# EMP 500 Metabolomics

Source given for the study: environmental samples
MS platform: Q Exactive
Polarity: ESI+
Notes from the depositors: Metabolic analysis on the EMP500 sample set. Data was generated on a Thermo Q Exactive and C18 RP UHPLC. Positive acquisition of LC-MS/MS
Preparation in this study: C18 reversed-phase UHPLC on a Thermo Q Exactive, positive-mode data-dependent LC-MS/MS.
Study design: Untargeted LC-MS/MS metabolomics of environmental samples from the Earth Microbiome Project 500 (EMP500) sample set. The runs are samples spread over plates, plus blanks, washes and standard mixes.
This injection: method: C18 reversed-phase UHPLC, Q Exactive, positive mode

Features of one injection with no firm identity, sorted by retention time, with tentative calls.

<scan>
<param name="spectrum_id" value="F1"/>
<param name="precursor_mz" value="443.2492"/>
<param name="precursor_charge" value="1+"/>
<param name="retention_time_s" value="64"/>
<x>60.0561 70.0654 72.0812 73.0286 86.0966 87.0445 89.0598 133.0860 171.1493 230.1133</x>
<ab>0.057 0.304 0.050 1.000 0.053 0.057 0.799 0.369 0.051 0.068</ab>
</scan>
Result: Fragments with one fitting formula: 133.0860 C6H13O3+, 89.0598 C4H9O2+, 87.0445 C4H7O2+, 86.0966 C5H12N+, 73.0286 C3H5O2+, 70.0654 C4H8N+. Ranked ion formulas (unconfirmed): C20H35N4O7+ (86% of fragment height). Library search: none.

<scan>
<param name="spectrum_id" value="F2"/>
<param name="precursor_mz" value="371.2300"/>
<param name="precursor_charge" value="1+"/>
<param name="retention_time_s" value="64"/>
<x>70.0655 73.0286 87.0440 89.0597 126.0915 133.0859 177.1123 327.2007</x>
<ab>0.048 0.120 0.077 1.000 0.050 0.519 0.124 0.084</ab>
<assignment>"" "C3H5O2+" "C4H7O2+" "C4H9O2+" "" "C6H13O3+" "C8H17O4+" "C14H31O8+"</assignment>
</scan>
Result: [M+H]+ of C16H34O9; probably Octaethylene glycol, OCCOCCOCCOCCOCCOCCOCCOCCO or a near isomer.
Candidates for C16H34O9 [M+H]+, with the chance of each: 0.46 Octaethylene glycol, OCCOCCOCCOCCOCCOCCOCCOCCO | 0.54 other

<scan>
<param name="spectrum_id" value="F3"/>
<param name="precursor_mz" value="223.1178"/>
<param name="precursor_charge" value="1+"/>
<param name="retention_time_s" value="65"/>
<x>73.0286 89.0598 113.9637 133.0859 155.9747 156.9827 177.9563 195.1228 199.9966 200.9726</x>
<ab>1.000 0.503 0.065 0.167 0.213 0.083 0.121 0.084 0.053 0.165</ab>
<assignment>"C3H5O2+" "C4H9O2+" "" "C6H13O3+" "" "" "" "C8H19O5+" "" ""</assignment>
</scan>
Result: [M+H]+ of C9H18O6; best candidate, uncertain: 2-[2-[2-(2-hydroxyethoxy)ethoxy]ethoxy]ethyl formate, O=COCCOCCOCCOCCO. Class: Carboxylic acids and derivatives.
Candidates for C9H18O6 [M+H]+, with the chance of each: 0.50 2-[2-[2-(2-hydroxyethoxy)ethoxy]ethoxy]ethyl formate, O=COCCOCCOCCOCCO | 0.50 other

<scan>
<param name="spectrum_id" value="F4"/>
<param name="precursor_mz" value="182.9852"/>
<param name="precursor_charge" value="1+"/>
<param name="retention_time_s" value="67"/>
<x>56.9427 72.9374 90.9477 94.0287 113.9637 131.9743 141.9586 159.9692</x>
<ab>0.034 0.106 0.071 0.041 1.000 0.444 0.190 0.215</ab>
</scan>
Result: Reads as inorganic or metal-containing ion.

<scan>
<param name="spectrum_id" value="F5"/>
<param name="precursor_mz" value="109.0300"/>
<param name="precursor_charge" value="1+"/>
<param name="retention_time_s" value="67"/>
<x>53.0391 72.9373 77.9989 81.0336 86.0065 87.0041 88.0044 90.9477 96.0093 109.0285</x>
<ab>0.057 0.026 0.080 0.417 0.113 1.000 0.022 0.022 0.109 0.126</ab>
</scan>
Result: Ion C6H5O2+, likely [M+H]+ of C6H4O2; structure open. Much of the strong signal is not assigned to this ion.

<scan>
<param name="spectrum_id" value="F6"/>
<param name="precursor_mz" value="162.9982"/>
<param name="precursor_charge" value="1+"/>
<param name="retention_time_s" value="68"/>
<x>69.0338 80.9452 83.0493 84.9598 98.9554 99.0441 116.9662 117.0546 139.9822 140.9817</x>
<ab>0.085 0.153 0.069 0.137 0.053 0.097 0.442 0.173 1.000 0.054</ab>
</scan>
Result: Reads as inorganic or metal-containing ion. This scan alone may not settle the call.

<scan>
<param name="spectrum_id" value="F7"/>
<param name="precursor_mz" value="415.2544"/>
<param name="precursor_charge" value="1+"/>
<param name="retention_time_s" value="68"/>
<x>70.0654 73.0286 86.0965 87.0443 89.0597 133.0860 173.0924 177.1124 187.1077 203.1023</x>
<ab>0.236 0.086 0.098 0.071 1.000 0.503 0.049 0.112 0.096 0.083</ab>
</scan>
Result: Fragments with one fitting formula: 133.0860 C6H13O3+, 89.0597 C4H9O2+, 87.0443 C4H7O2+, 86.0965 C5H12N+, 73.0286 C3H5O2+, 70.0654 C4H8N+. Ranked ion formulas (unconfirmed): C19H35N4O6+ (98% of fragment height). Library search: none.

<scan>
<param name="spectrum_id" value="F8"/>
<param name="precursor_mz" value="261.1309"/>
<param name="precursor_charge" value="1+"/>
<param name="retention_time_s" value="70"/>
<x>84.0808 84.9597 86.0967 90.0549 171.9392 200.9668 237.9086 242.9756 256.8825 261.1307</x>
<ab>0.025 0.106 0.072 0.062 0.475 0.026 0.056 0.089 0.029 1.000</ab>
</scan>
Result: Fragments with one fitting formula: 90.0549 C3H8NO2+, 86.0967 C5H12N+, 84.0808 C5H10N+. No confident formula. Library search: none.
